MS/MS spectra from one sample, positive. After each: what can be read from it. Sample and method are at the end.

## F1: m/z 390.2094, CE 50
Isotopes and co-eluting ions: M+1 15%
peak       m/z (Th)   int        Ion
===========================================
1          60.0444    50         C2H6NO+
2          60.0556    33
3          70.0650    100        C4H8N+
4          84.0809    42         C5H10N+
5          101.0710   21         C4H9N2O+
6          112.0867   25         C5H10N3+
7          115.0869   19         C5H11N2O+
8          116.0709   52         C5H10NO2+
9          129.0663   26         C5H9N2O2+
10         130.0612   18         C4H8N3O2+
11         158.0927   57         C6H12N3O2+
12         175.1194   44         C6H15N4O2+
13         245.1249   21         C9H17N4O4+
14         390.2105   82         C14H28N7O6+ precursor
Call: Likely formula C14H27N7O6 ([M+H]+, ion C14H28N7O6+). Confidence 0.84. tR 13.9 min.

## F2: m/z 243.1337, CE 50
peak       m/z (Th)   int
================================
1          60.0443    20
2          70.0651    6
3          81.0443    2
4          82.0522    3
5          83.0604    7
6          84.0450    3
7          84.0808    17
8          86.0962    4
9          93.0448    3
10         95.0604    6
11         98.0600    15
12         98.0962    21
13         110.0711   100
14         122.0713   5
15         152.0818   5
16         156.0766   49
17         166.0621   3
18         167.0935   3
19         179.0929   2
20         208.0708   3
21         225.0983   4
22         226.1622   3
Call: Composition C11H19N2O4+; not identified further. This scan alone may not settle the call. The spectrum may be mixed. tR 13.9 min.

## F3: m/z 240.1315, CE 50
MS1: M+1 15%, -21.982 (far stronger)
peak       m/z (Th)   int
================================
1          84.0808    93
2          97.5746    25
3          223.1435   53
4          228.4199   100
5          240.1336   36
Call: Composition C9H19N3NaO3+; not identified further. This ion alone may not settle the call. Much of the strong signal is not assigned to this ion. tR 13.9 min.

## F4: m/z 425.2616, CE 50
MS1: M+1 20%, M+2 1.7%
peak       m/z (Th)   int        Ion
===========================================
1          60.0442    8          C2H6NO+
2          60.0555    8
3          70.0650    100        C4H8N+
4          86.0961    6          C5H12N+
5          95.0603    8          C5H7N2+
6          110.0711   49         C5H8N3+
7          112.0868   28         C5H10N3+
8          115.0866   6          C5H11N2O+
9          140.0817   4          C6H10N3O+
10         156.0766   30         C6H10N3O2+
11         157.1081   6          C6H13N4O+
12         175.1192   8          C6H15N4O2+
13         183.1496   4          C10H19N2O+
14         225.1708   23         C11H21N4O+
15         227.1143   5          C9H15N4O3+
16         242.1974   4          C11H24N5O+
17         253.1658   4
18         262.1508   11         C9H20N5O4+
19         271.1759   12         C12H23N4O3+
20         288.2029   23         C12H26N5O3+
21         408.2345   5          C18H30N7O4+ (NH3 lost)
22         425.2664   15         C18H33N8O4+ precursor
Call: Tentatively CC(C)CC(NC(=O)C(N)CCCN=C(N)N)C(=O)NC(Cc1cnc[nH]1)C(=O)O or a related isomer (C18H32N8O4, [M+H]+). Confidence 0.52. tR 13.9 min.
Structure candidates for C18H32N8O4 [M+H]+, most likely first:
0.13 CC(C)CC(NC(=O)C(N)CCCN=C(N)N)C(=O)NC(Cc1cnc[nH]1)C(=O)O
0.06 CCC(C)C(NC(=O)C(N)CCCN=C(N)N)C(=O)NC(Cc1cnc[nH]1)C(=O)O
0.81 not listed

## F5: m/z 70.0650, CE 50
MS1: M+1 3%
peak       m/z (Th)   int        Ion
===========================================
1          41.0385    1          C3H5+ (CH3N lost)
2          43.0542    1          C3H7+ (HCN lost)
3          68.0494    1
4          70.0650    100        C4H8N+ precursor
Call: Composition C4H8N+; not identified further. Possibly formed in the source. Confidence 0.99. tR 13.9 min.

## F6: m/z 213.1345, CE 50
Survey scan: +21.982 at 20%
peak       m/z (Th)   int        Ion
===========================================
1          54.9887    4
2          58.0651    14         C3H8N+
3          60.0556    11
4          70.0650    100        C4H8N+
5          83.0604    12         C4H7N2+
6          86.0960    10         C5H12N+
7          93.0449    11         C5H5N2+
8          95.0606    10         C5H7N2+
9          110.0711   92         C5H8N3+
10         112.0870   9          C5H10N3+
11         112.1124   5          C7H14N+
12         113.9146   4
13         154.1880   4
14         156.0763   19         C6H10N3O2+ (C3H7N lost)
15         157.1087   7          C6H13N4O+ (C3H4O lost)
16         164.9431   5
17         183.1508   5
Call: Likely formula C9H16N4O2 ([M+H]+, ion C9H17N4O2+). Likely class: Carboxylic acids and derivatives. Confidence 0.72. tR 13.9 min.

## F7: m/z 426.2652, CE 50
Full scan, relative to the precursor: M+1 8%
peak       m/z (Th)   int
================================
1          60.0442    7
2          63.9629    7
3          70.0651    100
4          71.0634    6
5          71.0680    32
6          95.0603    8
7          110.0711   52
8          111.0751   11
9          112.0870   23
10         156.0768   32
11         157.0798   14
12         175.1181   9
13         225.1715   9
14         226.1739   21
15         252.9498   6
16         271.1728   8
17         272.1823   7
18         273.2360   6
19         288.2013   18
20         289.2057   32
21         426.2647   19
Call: Tentatively CCC(C)C(NC(=O)C(N)CCCN=C(N)N)C(=O)NC(Cc1cnc[nH]1)C(=O)O or a related isomer (C18H32N8O4, [M+H]+). What was isolated is the M+1 isotope of that ion. Confidence 0.50. tR 13.9 min.

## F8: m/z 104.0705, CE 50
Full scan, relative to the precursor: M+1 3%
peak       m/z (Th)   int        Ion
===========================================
1          42.0338    12         C2H4N+ (C2H6O2 lost)
2          54.5919    7
3          56.0494    10         C3H6N+ (CH4O2 lost)
4          58.8383    8
5          60.0443    100        C2H6NO+ (C2H4O lost)
6          62.3714    8
Call: Likely formula C4H9NO2 ([M+H]+, ion C4H10NO2+). Confidence 0.89. tR 13.9 min.

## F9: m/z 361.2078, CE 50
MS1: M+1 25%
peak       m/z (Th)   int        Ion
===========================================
1          70.0652    31         C4H8N+
2          72.0807    11         C4H10N+
3          84.0807    100        C5H10N+
4          101.0708   9          C4H9N2O+
5          129.1024   37         C6H13N2O+
6          134.9028   7
7          197.9990   8
8          274.2989   7
9          344.6598   8
10         361.2062   7          C15H29N4O6+ precursor
Call: Tentatively Lys-Val-Asp, CC(C)C(NC(=O)C(N)CCCCN)C(=O)NC(CC(=O)O)C(=O)O or a related isomer (C15H28N4O6, [M+H]+). Confidence 0.52. tR 13.9 min.
Structure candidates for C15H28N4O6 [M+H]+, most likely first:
0.30 Lys-Val-Asp, CC(C)C(NC(=O)C(N)CCCCN)C(=O)NC(CC(=O)O)C(=O)O
0.70 not listed

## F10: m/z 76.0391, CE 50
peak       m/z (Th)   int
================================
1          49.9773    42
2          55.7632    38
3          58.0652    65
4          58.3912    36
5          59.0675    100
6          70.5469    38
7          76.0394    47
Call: Best ion formula, uncertain: C2H6NO2+. Much of the strong signal is not assigned to this ion. tR 13.9 min.

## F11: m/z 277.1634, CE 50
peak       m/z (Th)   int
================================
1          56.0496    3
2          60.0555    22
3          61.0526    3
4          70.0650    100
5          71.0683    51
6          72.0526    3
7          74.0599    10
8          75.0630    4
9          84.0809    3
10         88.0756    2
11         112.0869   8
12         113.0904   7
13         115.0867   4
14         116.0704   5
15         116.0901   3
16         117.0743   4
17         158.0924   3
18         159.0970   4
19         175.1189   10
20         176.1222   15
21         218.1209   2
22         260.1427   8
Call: Small ions: 116.0704 C5H10NO2+, 112.0869 C5H10N3+, 74.0599 C3H8NO+, 70.0650 C4H8N+. Often a marker: 70.0650 (proline immonium); isomers are possible. The spectrum may be mixed. tR 13.9 min.

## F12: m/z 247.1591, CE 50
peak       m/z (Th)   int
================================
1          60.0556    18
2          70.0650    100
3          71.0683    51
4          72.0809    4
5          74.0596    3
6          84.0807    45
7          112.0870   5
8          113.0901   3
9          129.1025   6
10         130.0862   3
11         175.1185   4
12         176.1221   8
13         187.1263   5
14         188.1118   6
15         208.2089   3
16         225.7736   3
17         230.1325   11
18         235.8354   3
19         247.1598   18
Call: Likely formula C9H19N5O3 ([M+H]+, ion C9H20N5O3+). What was isolated is the M+1 isotope of that ion. Confidence 0.89. tR 13.9 min.

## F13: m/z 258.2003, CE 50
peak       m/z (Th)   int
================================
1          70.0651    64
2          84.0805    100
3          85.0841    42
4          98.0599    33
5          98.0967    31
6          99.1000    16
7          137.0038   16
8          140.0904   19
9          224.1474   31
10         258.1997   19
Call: Best ion formula, uncertain: C12H25N4O2+. What was isolated is the M+1 isotope of that ion. Confidence 0.89. tR 13.9 min.

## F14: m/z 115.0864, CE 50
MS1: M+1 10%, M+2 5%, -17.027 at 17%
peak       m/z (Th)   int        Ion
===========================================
1          70.0650    100        C4H8N+ (CH3NO lost)
2          97.0759    3
3          115.0863   15         C5H11N2O+ precursor
Call: Composition C5H11N2O+; not identified further. Confidence 1.00. tR 13.9 min.
Structure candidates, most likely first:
0.14 3-aminopiperidin-2-one, NC1CCCNC1=O as [M+H]+
0.14 Ornithine, NCCCC(N)C(=O)O as [M+H-H2O]+
0.07 prolinamide, NC(=O)C1CCCN1 as [M+H]+
0.65 not listed

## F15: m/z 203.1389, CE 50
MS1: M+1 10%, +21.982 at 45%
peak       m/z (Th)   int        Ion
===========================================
1          51.1139    17
2          67.8150    20
3          84.0807    57         C5H10N+
4          86.0965    100        C5H12N+
5          103.7246   20
6          132.1021   35         C6H14NO2+ (C3H5NO lost)
Call: Likely formula C9H18N2O3 ([M+H]+, ion C9H19N2O3+). Confidence 0.97. tR 13.9 min.
Structure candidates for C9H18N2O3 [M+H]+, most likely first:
0.39 Ala-Leu, CC(C)CC(NC(=O)C(C)N)C(=O)O
0.10 Ala-Ile, CCC(C)C(NC(=O)C(C)N)C(=O)O
0.51 not listed

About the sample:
Organism: Escherichia coli
Acquired on: Thermo Orbitrap Exploris 240
Strain: clinical isolate
Time: 2 h
Material: culture supernatant
Dose: 4x MIC
Project: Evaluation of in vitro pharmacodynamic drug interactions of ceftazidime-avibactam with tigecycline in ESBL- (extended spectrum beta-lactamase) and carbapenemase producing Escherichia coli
